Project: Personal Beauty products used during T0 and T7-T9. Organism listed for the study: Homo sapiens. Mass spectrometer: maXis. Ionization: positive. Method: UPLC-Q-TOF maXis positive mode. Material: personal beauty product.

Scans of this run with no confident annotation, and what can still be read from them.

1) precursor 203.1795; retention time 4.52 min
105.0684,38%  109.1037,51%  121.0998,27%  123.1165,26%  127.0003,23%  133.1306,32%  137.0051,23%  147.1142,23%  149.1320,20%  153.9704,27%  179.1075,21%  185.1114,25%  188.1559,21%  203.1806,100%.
Tentative composition C15H23+. Much of the strong signal is not assigned to this ion.

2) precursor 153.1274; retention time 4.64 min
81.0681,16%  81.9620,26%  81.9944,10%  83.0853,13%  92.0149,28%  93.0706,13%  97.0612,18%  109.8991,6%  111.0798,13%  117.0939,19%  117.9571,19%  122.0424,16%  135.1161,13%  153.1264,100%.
Ion C10H17O+, likely [M+H]+ of C10H16O; structure open.

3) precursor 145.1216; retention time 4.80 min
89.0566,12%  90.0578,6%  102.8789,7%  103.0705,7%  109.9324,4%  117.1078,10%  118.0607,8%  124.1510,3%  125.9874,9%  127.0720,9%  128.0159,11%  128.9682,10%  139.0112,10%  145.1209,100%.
Ion formula C8H17O2+; adduct and structure open. A better scan would help confirm this.

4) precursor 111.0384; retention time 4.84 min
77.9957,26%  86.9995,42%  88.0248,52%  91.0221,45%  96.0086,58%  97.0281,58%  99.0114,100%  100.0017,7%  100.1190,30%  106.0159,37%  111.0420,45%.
No formula scored well. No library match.

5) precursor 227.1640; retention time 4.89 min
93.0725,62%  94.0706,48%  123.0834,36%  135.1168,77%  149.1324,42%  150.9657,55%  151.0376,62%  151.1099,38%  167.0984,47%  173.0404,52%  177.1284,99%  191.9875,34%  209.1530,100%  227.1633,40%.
Ion formula C13H23O3+; adduct and structure open. Much of the strong signal is not assigned to this ion.

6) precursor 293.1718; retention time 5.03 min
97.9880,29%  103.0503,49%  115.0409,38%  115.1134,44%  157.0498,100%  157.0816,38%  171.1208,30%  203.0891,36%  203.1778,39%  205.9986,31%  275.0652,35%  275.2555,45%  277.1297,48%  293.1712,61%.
Tentative composition C15H26NaO4+. This ion alone may not settle the call. Much of the strong signal is not assigned to this ion.

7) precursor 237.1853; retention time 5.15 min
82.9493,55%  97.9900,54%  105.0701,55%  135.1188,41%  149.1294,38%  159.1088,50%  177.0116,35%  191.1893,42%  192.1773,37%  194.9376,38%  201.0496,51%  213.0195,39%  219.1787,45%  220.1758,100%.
Tentative composition C15H25O2+. A better scan would help confirm this. Much of the strong signal is not assigned to this ion.

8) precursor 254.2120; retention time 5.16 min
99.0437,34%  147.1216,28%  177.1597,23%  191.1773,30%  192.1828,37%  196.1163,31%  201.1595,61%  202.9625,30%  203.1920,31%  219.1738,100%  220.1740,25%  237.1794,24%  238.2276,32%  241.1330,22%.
Tentative composition C15H28NO2+. Much of the strong signal is not assigned to this ion.
